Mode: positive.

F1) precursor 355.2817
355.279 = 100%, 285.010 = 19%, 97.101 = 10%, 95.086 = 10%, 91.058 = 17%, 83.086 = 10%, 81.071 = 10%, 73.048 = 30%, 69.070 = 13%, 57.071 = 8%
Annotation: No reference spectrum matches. Formula: undetermined. By mass alone: 97.101 C7H13+, 95.086 C7H11+, 83.086 C6H11+, 81.071 C6H9+, 69.070 C5H9+, 57.071 C4H9+.

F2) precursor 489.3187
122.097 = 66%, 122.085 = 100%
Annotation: Composition C24H50KO7+; not identified further. This ion alone may not settle the call.

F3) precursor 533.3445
533.344 = 100% <C26H54KO8+ (precursor)>, 301.044 = 5%, 133.091 = 7%, 119.086 = 4% <C9H11+>, 104.108 = 11%, 89.060 = 4% <C4H9O2+>, 71.086 = 10% <C5H11+>, 59.050 = 7% <C3H7O+>, 57.070 = 8% <C4H9+>
Annotation: Ion C26H54KO8+, likely [M+K]+ of C26H54O8; structure open. Class: Organooxygen compounds. This ion alone may not settle the call.

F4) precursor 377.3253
377.324 = 14% <C21H45O5+ (precursor)>, 361.020 = 21%, 359.039 = 12%, 344.984 = 17%, 89.061 = 22%, 85.101 = 86% <C6H13+>, 71.086 = 99% <C5H11+>, 69.070 = 10% <C5H9+>, 59.050 = 86% <C3H7O+>, 57.070 = 100% <C4H9+>
Annotation: [M+H]+ of C21H44O5; a weak lead is 2-[2-[2-(2-tridecoxyethoxy)ethoxy]ethoxy]ethanol, CCCCCCCCCCCCCOCCOCCOCCOCCO or something close to it. Class: Organooxygen compounds.
Chance of each structure for C21H44O5 [M+H]+: 2-[2-[2-(2-tridecoxyethoxy)ethoxy]ethoxy]ethanol, CCCCCCCCCCCCCOCCOCCOCCOCCO 35%; other 65%

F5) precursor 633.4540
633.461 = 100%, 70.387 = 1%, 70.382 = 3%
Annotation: Composition C32H66NaO10+; not identified further. This ion alone may not settle the call.

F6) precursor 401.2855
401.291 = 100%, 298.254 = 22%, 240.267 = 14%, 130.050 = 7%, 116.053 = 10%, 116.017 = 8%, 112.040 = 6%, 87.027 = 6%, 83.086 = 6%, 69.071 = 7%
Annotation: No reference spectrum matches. Formula: undetermined. By mass alone: 130.050 C5H8NO3+, 112.040 C5H6NO2+, 83.086 C6H11+, 69.071 C5H9+.

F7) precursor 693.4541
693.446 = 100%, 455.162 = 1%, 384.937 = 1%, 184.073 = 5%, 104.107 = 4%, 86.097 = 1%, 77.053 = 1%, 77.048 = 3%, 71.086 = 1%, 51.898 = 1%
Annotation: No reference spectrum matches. Formula: undetermined. By mass alone: 104.107 C5H14NO+, 86.097 C5H12N+, 71.086 C5H11+. Commonly read as 104.107 (choline), though other structures fit.

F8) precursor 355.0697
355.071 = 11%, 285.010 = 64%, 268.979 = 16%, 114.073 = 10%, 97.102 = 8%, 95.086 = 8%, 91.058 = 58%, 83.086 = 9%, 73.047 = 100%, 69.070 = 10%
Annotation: Likely siloxane background ion.

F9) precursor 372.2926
372.293 = 73% <C21H42NO2S+ (precursor)>, 326.286 = 54%, 268.299 = 100%, 97.101 = 39% <C7H13+>, 95.086 = 57% <C7H11+>, 87.027 = 59% <C4H7S+>, 83.086 = 54% <C6H11+>, 81.071 = 53% <C6H9+>, 76.022 = 38% <C2H6NS+>, 69.071 = 55% <C5H9+>
Annotation: Ion C21H42NO2S+, likely [M+H]+ of C21H41NO2S; structure open.
Chance of each structure for C21H41NO2S [M+H]+: CCCCCCCCCCCCCCCCCC1NC(C(=O)O)CS1 (in silico) 20%; other 80%

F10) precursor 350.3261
295.259 = 16%, 239.199 = 10%, 117.092 = 16% <C6H13O2+>, 85.102 = 92% <C6H13+>, 83.086 = 7% <C6H11+>, 71.086 = 95% <C5H11+>, 69.070 = 8% <C5H9+>, 59.050 = 100% <C3H7O+>, 57.071 = 92% <C4H9+>, 57.034 = 10% <C3H5O+>
Annotation: Ion C19H44NO4+, likely [M+NH4]+ of C19H40O4; structure open. Class: Organooxygen compounds.
Chance of each structure for C19H40O4 [M+NH4]+: 1-[1-(1-decoxypropan-2-yloxy)propan-2-yloxy]propan-2-ol, CCCCCCCCCCOCC(C)OCC(C)OCC(C)O 30%; other 70%

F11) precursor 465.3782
167.994 = 12%, 117.091 = 9% <C6H13O2+>, 115.076 = 9% <C6H11O2+>, 97.102 = 4% <C7H13+>, 89.060 = 4%, 71.086 = 100% <C5H11+>, 69.070 = 5% <C5H9+>, 59.050 = 77% <C3H7O+>, 57.070 = 79% <C4H9+>, 57.034 = 6% <C3H5O+>
Annotation: Tentative composition C25H53O7+. Class: Organooxygen compounds.

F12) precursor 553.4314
133.086 = 5% <C6H13O3+>, 117.091 = 10% <C6H13O2+>, 97.102 = 4% <C7H13+>, 89.061 = 13% <C4H9O2+>, 71.086 = 100% <C5H11+>, 69.070 = 4% <C5H9+>, 59.050 = 72% <C3H7O+>, 57.070 = 78% <C4H9+>, 57.034 = 5% <C3H5O+>, 55.055 = 3%
Annotation: Tentative composition C29H61O9+. This ion alone may not settle the call.

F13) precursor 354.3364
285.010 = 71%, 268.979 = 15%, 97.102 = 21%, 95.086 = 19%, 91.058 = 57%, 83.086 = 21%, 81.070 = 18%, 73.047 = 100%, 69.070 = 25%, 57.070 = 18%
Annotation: Tentative composition C22H44NO2+. Much of the strong signal is not assigned to this ion.

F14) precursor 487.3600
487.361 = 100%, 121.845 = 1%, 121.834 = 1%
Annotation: Tentative composition C25H52NaO7+. This ion alone may not settle the call.

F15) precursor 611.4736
300.126 = 4%, 133.086 = 4%, 117.091 = 10% <C6H13O2+>, 97.102 = 4% <C7H13+>, 89.061 = 10% <C4H9O2+>, 71.086 = 100% <C5H11+>, 69.070 = 4% <C5H9+>, 59.050 = 72% <C3H7O+>, 57.070 = 77% <C4H9+>, 57.034 = 6% <C3H5O+>
Annotation: Ion C32H67O10+, likely [M+H]+ of C32H66O10; structure open.
Chance of each structure for C32H66O10 [M+H]+: CCCCCCCCCCCCOCC(C)OCC(C)OCCOCCOCCOCCOCCOCCOCCO 20%; CCCCCCCCCCCCCCOCCOCCOCCOCCOCCOCCOCCOCCOCCO 4%; CCCCCCCCCCOCC(C)OCC(C)OCC(C)OCC(C)OCCOCCOCCOCCOCCO (in silico) 3%; other 73%

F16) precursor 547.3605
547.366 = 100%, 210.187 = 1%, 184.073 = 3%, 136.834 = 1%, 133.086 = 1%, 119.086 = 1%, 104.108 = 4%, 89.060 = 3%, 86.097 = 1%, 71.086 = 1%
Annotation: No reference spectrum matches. Formula: undetermined. By mass alone: 119.086 C9H11+, 104.108 C5H14NO+, 89.060 C4H9O2+, 86.097 C5H12N+, 71.086 C5H11+. Commonly read as 104.108 (choline), 89.060 (polyethylene glycol unit), though other structures fit.

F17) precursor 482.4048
133.086 = 5%, 117.091 = 12% <C6H13O2+>, 113.133 = 5% <C8H17+>, 97.102 = 5% <C7H13+>, 89.061 = 10%, 71.086 = 100% <C5H11+>, 69.070 = 4%, 59.050 = 72% <C3H7O+>, 57.070 = 74% <C4H9+>, 57.034 = 7% <C3H5O+>
Annotation: [M+NH4]+ of C25H52O7; a weak lead is CCCCCCCCCCCCCOCCOCCOCCOCCOCCOCCO or something close to it.
Chance of each structure for C25H52O7 [M+NH4]+: CCCCCCCCCCCCCOCCOCCOCCOCCOCCOCCO 20%; other 80%

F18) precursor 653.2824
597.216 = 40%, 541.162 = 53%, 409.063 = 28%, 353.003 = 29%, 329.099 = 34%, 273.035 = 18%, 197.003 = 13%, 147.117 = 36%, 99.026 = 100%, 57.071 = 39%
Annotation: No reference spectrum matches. Formula: undetermined. By mass alone: 57.071 C4H9+.

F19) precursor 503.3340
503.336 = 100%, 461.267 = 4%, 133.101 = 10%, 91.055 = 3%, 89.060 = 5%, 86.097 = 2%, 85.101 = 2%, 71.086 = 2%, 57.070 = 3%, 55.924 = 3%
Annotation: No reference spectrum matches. Formula: undetermined. By mass alone: 91.055 C7H7+, 89.060 C4H9O2+, 86.097 C5H12N+, 85.101 C6H13+, 71.086 C5H11+, 57.070 C4H9+. Commonly read as 91.055 (benzyl or tropylium), 89.060 (polyethylene glycol unit), 86.097 (leucine or isoleucine immonium), though other structures fit.

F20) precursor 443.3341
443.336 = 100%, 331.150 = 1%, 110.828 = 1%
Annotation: Composition C23H48NaO6+; not identified further. This ion alone may not settle the call.

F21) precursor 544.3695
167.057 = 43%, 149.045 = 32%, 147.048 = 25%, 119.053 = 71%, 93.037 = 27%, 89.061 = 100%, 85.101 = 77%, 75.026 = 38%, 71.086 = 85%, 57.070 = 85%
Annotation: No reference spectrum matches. Formula: undetermined. By mass alone: 149.045 C5H9O5+, 89.061 C4H9O2+, 85.101 C6H13+, 71.086 C5H11+, 57.070 C4H9+. Commonly read as 89.061 (polyethylene glycol unit), though other structures fit.

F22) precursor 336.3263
280.252 = 50%, 97.101 = 29% <C7H13+>, 95.086 = 46% <C7H11+>, 89.060 = 100%, 85.102 = 34% <C6H13+>, 83.086 = 41% <C6H11+>, 81.071 = 47% <C6H9+>, 71.086 = 49% <C5H11+>, 69.070 = 41% <C5H9+>, 57.071 = 60% <C4H9+>
Annotation: Tentative composition C22H42NO+. This ion alone may not settle the call.

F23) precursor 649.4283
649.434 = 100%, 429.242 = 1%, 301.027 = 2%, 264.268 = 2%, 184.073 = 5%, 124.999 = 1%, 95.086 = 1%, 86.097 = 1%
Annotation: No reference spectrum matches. Formula: undetermined. By mass alone: 95.086 C7H11+, 86.097 C5H12N+.

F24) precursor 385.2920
385.294 = 100% <C20H42NaO5+ (precursor)>, 325.276 = 1% <C20H37O3+ (loss of H5NaO2)>, 81.070 = 1% <C6H9+>
Annotation: Likely 3,6,9,12-Tetraoxatetracosan-1-ol, CCCCCCCCCCCCOCCOCCOCCOCCO or a close isomer (C20H42O5, [M+Na]+). This ion alone may not settle the call.

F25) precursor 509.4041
117.092 = 9% <C6H13O2+>, 104.108 = 3%, 97.102 = 4%, 89.060 = 11%, 83.086 = 3%, 71.086 = 100% <C5H11+>, 69.070 = 4%, 59.050 = 76% <C3H7O+>, 57.071 = 77% <C4H9+>, 57.034 = 6% <C3H5O+>
Annotation: Tentative composition C27H57O8+. Class: Organooxygen compounds.

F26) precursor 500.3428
443.267 = 26%, 387.210 = 24%, 331.149 = 23%, 119.053 = 26%, 114.067 = 31%, 93.037 = 23%, 89.060 = 70% <C4H9O2+>, 85.102 = 84% <C6H13+>, 71.086 = 93% <C5H11+>, 57.071 = 100% <C4H9+>
Annotation: Tentative composition C23H50NO10+. The call may need more than this one scan.

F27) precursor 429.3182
429.318 = 100% <C22H46NaO6+ (precursor)>, 85.029 = 8% <C4H5O2+>, 60.081 = 1%
Annotation: Likely Laureth-5, CCCCCCCCCCCCOCCOCCOCCOCCOCCO or a close isomer (C22H46O6, [M+Na]+). This ion alone may not settle the call.

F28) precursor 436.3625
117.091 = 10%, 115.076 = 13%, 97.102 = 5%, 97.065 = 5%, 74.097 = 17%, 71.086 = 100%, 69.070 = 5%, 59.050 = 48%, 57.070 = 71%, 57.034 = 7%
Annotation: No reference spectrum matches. Tentative formulas, best first: C23H50NO6+ (93% of fragment height). Under C23H50NO6+: fragments: 117.091 C6H13O2+, 115.076 C6H11O2+, 97.102 C7H13+, 97.065 C6H9O+, 71.086 C5H11+, 69.070 C5H9+, 59.050 C3H7O+, 57.070 C4H9+, 57.034 C3H5O+.

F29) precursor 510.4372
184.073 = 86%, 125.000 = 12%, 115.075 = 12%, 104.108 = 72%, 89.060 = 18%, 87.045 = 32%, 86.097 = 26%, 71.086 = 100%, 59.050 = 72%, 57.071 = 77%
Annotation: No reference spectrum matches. Formula: undetermined. By mass alone: 104.108 C5H14NO+, 89.060 C4H9O2+, 87.045 C4H7O2+, 86.097 C5H12N+, 71.086 C5H11+, 59.050 C3H7O+, 57.071 C4H9+. Commonly read as 104.108 (choline), 89.060 (polyethylene glycol unit), though other structures fit.

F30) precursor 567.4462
117.091 = 10% <C6H13O2+>, 97.102 = 4% <C7H13+>, 89.061 = 8% <C4H9O2+>, 83.086 = 3%, 72.089 = 3%, 71.086 = 100% <C5H11+>, 69.070 = 4%, 59.050 = 78% <C3H7O+>, 57.070 = 77% <C4H9+>, 57.034 = 7% <C3H5O+>
Annotation: Tentative composition C30H63O9+. Class: Organooxygen compounds.

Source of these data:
Species named by the depositors: Rattus norvegicus
Mass spectrometer: Thermo Q Exactive HF-X Orbitrap
Method: positive ion mode, reversed phase HSS T3
Sample: chromatography: Reversed phase; ACQUITY UPLC HSS T3 (100 x 2.1mm,1.8um); material: Rat H9C2 cell line
Title: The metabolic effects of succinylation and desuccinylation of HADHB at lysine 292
